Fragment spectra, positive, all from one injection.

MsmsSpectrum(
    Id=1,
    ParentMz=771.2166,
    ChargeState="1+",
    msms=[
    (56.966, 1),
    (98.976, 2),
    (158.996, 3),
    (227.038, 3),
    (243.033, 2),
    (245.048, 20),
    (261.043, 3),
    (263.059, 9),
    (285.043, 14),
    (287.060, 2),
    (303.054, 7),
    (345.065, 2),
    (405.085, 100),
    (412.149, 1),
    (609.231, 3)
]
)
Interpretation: Tentative composition C37H39O18+. A better scan would help confirm this. Retention 282 s.

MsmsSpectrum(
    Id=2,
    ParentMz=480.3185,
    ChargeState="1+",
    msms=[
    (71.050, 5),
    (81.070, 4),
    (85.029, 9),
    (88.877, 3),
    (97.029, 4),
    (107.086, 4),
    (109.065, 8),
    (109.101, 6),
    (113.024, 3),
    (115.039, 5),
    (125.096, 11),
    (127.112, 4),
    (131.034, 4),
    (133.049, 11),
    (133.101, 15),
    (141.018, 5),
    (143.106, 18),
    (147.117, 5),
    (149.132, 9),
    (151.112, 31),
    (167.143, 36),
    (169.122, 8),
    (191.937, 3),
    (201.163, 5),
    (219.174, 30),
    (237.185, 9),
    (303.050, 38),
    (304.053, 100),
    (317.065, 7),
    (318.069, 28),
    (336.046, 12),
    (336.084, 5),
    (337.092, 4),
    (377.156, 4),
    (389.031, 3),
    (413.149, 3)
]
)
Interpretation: Tentative composition C23H46NO9+. This ion alone may not settle the call. Much of the strong signal is not assigned to this ion. Retention 278 s.

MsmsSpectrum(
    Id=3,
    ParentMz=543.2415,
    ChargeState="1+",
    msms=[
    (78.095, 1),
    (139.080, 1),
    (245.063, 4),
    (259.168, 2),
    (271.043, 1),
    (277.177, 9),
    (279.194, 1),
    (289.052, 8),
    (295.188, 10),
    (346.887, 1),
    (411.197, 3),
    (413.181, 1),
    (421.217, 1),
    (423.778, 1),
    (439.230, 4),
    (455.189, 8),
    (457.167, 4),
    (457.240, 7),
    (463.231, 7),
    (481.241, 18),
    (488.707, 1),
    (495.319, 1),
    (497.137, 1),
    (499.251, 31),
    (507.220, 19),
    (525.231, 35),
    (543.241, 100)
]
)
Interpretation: Likely formula C24H40O12 ([M+Na]+, ion C24H40NaO12+). Confidence 0.89. Retention 291 s.
Peak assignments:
m/z 245.063 C8H14NaO7+
m/z 259.168 C15H24NaO2+
m/z 277.177 C15H26NaO3+
m/z 289.052 C9H14NaO9+
m/z 295.188 C15H28NaO4+
m/z 439.230 C21H36NaO8+ (C3H4O4 lost)
m/z 455.189 C20H32NaO10+ (C4H8O2 lost)
m/z 457.167 C19H30NaO11+ (C5H10O lost)
m/z 457.240 C21H38NaO9+ (C3H2O3 lost)
m/z 463.231 C23H36NaO8+ (CH4O4 lost)
m/z 481.241 C23H38NaO9+ (CH2O3 lost)
m/z 499.251 C23H40NaO10+ (CO2 lost)
m/z 525.231 C24H38NaO11+ (H2O lost)
m/z 543.241 C24H40NaO12+ (precursor)

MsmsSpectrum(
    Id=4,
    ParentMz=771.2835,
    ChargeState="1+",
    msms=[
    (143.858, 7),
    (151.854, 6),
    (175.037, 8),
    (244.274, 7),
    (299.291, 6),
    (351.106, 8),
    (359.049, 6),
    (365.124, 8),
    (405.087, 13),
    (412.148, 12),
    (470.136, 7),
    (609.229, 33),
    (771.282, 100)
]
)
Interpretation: Tentative composition C37H48NaO16+. Confidence 0.61. Retention 285 s.
Peak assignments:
m/z 175.037 C8H8NaO3+
m/z 351.106 C15H20NaO8+
m/z 365.124 C18H21O8+
m/z 412.148 C30H20O2+•
m/z 609.229 C31H38NaO11+ (C6H10O5 lost)
m/z 771.282 C37H48NaO16+ (precursor)

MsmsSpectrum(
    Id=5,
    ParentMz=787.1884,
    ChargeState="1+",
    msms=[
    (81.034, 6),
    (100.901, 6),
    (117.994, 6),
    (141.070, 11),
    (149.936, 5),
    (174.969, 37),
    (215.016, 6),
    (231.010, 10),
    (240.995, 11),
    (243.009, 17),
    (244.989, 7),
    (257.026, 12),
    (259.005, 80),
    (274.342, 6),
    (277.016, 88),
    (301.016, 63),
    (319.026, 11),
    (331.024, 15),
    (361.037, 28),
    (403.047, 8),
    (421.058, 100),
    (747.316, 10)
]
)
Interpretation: By mass alone: 141.070 C11H9+, 81.034 C5H5O+. Retention 284 s.

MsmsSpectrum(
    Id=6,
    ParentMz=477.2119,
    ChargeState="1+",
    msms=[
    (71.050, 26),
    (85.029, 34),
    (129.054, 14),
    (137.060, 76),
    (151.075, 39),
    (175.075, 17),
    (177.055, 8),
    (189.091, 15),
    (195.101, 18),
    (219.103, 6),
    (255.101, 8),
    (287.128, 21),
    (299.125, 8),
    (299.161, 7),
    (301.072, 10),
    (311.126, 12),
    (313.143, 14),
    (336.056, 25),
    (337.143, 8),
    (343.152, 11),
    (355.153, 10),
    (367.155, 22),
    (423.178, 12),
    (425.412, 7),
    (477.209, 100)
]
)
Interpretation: By mass alone: 85.029 C4H5O2+, 71.050 C4H7O+. Retention 288 s.

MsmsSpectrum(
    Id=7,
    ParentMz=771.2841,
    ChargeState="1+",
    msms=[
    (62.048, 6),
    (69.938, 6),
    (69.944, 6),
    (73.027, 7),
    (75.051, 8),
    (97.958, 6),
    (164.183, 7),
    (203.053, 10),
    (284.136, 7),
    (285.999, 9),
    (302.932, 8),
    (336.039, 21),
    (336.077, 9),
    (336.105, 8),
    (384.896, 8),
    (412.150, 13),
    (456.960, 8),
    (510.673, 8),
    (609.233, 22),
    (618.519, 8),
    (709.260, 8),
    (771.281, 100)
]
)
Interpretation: Ion formula C37H48NaO16+; adduct and structure open. A better scan would help confirm this. Retention 288 s.

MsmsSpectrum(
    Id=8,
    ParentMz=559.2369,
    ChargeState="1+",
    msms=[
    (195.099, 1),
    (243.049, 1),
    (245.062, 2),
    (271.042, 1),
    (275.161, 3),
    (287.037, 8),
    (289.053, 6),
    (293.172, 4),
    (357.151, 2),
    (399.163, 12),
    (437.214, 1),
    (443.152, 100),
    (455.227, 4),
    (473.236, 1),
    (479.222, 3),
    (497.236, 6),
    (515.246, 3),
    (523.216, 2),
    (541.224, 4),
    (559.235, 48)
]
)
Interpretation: Tentative composition C26H39O13+. A better scan would help confirm this. Retention 282 s.

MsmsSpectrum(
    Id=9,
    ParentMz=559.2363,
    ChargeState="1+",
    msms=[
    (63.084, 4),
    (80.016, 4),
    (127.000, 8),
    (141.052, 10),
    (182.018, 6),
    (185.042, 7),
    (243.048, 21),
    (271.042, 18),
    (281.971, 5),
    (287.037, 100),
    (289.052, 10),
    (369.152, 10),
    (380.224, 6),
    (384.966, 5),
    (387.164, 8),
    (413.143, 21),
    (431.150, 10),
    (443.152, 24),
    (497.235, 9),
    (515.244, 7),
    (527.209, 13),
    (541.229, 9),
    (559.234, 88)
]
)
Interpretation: Ranked ion formulas (unconfirmed): C28H33F2N4O6+ 0.10. Retention 276 s.

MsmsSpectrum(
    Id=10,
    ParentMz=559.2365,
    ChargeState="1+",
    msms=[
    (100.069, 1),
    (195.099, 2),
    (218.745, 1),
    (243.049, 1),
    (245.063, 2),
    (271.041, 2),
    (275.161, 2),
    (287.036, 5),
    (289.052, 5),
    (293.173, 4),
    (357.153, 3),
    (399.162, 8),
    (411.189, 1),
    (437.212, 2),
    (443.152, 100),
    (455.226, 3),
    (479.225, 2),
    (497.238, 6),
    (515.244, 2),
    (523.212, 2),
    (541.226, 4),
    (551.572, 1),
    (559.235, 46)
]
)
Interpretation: Tentative composition C26H39O13+. A better scan would help confirm this. Retention 283 s.

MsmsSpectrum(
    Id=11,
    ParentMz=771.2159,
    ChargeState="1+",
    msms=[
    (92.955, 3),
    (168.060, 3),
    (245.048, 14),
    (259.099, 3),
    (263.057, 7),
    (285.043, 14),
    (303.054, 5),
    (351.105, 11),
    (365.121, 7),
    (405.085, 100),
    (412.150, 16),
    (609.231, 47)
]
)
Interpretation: Tentative composition C37H39O18+. A better scan would help confirm this. Retention 285 s.

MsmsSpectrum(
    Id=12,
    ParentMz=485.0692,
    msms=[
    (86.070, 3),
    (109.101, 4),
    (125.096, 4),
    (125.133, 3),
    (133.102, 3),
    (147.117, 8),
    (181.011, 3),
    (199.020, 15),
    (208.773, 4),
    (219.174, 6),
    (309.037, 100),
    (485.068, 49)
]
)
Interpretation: Tentatively Kaempferol 3-glucuronide, O=C(O)C1OC(Oc2c(-c3ccc(O)cc3)oc3cc(O)cc(O)c3c2=O)C(O)C(O)C1O or a related isomer (C21H18O12, [M+Na]+). Likely class: Flavonoids. Confidence 0.60. Retention 292 s.
Peak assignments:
m/z 309.037 C15H10NaO6+ (C6H8O6 lost)
m/z 485.068 C21H18NaO12+ (precursor)

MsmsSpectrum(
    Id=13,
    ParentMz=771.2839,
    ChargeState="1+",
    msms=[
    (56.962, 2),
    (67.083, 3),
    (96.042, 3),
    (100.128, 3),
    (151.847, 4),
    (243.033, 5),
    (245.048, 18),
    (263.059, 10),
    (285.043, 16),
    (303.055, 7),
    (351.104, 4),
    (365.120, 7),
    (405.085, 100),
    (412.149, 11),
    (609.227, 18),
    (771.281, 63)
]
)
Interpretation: Likely formula C37H48O16 ([M+Na]+, ion C37H48NaO16+). A better scan would help confirm this. Confidence 0.92. Retention 282 s.
Peak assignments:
m/z 285.043 C6H14NaO11+
m/z 351.104 C24H15O3+
m/z 365.120 C16H22NaO8+
m/z 405.085 C10H22NaO15+
m/z 771.281 C37H48NaO16+ (precursor)
Candidates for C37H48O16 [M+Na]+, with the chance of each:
COc1cc(C(O)C(CO)Oc2c(OC)cc(C3Oc4c(OC)cc(CCCO)cc4C3CO)cc2OC)ccc1OC1OC(CO)C(O)C(O)C1O (in silico) (0.11)
COc1cc(CC2COC(c3cc(OC)c(OC(CO)C(O)c4ccc(OC5OC(CO)C(O)C(O)C5O)c(OC)c4)c(OC)c3)C2CO)ccc1O (in silico) (0.06)
not listed (0.83)

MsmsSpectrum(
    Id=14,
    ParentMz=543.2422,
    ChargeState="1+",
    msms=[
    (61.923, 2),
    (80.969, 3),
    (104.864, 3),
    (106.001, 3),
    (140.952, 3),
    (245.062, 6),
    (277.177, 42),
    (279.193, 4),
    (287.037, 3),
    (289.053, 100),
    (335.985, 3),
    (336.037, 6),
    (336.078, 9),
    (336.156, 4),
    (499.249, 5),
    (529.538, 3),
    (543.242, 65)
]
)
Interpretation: Likely formula C24H40O12 ([M+Na]+, ion C24H40NaO12+). A better scan would help confirm this. Confidence 0.85. Retention 279 s.
Peak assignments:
m/z 277.177 C15H26NaO3+
m/z 289.053 C9H14NaO9+
m/z 543.242 C24H40NaO12+ (precursor)

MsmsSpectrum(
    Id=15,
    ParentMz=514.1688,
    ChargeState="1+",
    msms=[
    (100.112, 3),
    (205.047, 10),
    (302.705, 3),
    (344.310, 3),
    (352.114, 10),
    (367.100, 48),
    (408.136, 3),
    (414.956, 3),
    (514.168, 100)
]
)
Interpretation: Likely formula C24H29NO10 ([M+Na]+, ion C24H29NNaO10+). Likely class: Carboxylic acids and derivatives. This ion alone may not settle the call. Confidence 0.90. Retention 293 s.
Peak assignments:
m/z 100.112 C6H14N+
m/z 205.047 C9H10NaO4+
m/z 352.114 C15H21NaO8+•
m/z 367.100 C15H20NaO9+ (C9H9NO lost)
m/z 514.168 C24H29NNaO10+ (precursor)

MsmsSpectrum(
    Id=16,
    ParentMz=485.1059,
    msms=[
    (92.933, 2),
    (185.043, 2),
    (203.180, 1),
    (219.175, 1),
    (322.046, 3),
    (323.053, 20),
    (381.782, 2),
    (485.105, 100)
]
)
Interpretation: Likely formula C22H22O11 ([M+Na]+, ion C22H22NaO11+). Confidence 0.74. Retention 274 s.
Peak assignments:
m/z 185.043 C6H10NaO5+
m/z 322.046 C16H11NaO6+•
m/z 323.053 C16H12NaO6+ (C6H10O5 lost)
m/z 485.105 C22H22NaO11+ (precursor)
Candidates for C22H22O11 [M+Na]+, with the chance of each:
Tectoridin, COc1c(OC2OC(CO)C(O)C(O)C2O)cc2occ(-c3ccc(O)cc3)c(=O)c2c1O (0.12)
Homoplantaginin, COc1c(OC2OC(CO)C(O)C(O)C2O)cc2oc(-c3ccc(O)cc3)cc(=O)c2c1O (0.10)
COc1cc(O)c2c(=O)c(-c3ccc(O)cc3OC3OC(CO)C(O)C(O)C3O)coc2c1 (0.05)
not listed (0.73)

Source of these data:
Sample origin: Helianthus tuberosus
Instrument: Orbitrap Fusion
Material: stem
Setting: botanical garden, adult live plants
Data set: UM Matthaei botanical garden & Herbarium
